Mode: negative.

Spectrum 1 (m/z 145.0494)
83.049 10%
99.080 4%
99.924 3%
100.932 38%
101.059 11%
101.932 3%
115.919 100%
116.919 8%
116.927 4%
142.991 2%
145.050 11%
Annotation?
Likely inorganic or metal-containing ion. The spectrum may be mixed. It comes off at 26.8 min. CE 21.5.

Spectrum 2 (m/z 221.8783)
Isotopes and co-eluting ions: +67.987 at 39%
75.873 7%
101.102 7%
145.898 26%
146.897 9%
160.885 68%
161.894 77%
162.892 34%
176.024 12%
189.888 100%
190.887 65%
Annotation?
Likely inorganic or metal-containing ion. It comes off at 26.8 min. CE 21.5.

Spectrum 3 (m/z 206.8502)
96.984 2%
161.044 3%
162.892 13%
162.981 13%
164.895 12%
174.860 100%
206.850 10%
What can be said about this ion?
Likely inorganic or metal-containing ion. The spectrum may be mixed. It comes off at 26.8 min. CE 21.5.

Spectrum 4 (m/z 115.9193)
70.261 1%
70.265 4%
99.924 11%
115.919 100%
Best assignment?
Likely inorganic or metal-containing ion. This scan alone may not settle the call. It comes off at 26.8 min. CE 21.5.

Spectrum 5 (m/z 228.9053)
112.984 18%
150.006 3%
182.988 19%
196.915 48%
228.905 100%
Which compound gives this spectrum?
Likely inorganic or metal-containing ion. It comes off at 26.8 min. CE 21.5.

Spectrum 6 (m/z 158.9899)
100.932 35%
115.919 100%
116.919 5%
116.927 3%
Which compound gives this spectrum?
Likely inorganic or metal-containing ion. The spectrum may be mixed. It comes off at 26.9 min. CE 21.5.

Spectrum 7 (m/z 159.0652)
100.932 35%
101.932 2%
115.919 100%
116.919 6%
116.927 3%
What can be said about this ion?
Likely inorganic or metal-containing ion. The spectrum may be mixed. It comes off at 26.9 min. CE 21.5.

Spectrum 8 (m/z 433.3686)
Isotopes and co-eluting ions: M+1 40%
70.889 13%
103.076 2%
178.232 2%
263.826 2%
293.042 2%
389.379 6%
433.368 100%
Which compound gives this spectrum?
Best ion formula, uncertain: C28H49O3-. It comes off at 26.9 min. CE 21.5.

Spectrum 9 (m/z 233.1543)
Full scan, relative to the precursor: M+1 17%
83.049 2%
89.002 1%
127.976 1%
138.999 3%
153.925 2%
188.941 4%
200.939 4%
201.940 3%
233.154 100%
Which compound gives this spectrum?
Likely inorganic or metal-containing ion. This scan alone may not settle the call. It comes off at 26.9 min. CE 21.5.

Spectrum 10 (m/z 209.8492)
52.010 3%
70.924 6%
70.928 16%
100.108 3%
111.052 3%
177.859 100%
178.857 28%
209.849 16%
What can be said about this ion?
Likely inorganic or metal-containing ion. It comes off at 26.9 min. CE 21.5.

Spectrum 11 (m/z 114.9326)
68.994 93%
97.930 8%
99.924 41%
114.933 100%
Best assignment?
Likely inorganic or metal-containing ion. This scan alone may not settle the call. The spectrum may be mixed. It comes off at 26.9 min. CE 21.5.

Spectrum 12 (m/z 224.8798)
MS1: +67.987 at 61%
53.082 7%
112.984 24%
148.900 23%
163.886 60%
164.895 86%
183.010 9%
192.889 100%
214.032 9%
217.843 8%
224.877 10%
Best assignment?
Likely inorganic or metal-containing ion. It comes off at 26.9 min. CE 21.5.

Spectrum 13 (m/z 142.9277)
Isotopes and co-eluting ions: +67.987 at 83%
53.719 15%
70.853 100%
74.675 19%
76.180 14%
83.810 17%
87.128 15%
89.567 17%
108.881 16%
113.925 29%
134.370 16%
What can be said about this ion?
Likely inorganic or metal-containing ion. This scan alone may not settle the call. It comes off at 26.9 min. CE 21.5.

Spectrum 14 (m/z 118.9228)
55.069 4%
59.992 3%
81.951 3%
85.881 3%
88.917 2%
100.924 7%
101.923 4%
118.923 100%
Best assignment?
Likely inorganic or metal-containing ion. The spectrum may be mixed. It comes off at 26.9 min. CE 21.5.

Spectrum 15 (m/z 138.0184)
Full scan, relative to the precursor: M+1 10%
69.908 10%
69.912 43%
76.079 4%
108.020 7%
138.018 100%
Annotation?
Likely inorganic or metal-containing ion. It comes off at 26.9 min. CE 21.5.

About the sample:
Sample origin: Solanum lycopersicum
MS platform: Thermo Q Exactive Plus Orbitrap
Extract: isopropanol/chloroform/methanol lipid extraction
Method: C30 reversed phase, negative mode
Strain: Moneymaker
Treatment: hypoxia (48 h waterlogging)
Material: roots
This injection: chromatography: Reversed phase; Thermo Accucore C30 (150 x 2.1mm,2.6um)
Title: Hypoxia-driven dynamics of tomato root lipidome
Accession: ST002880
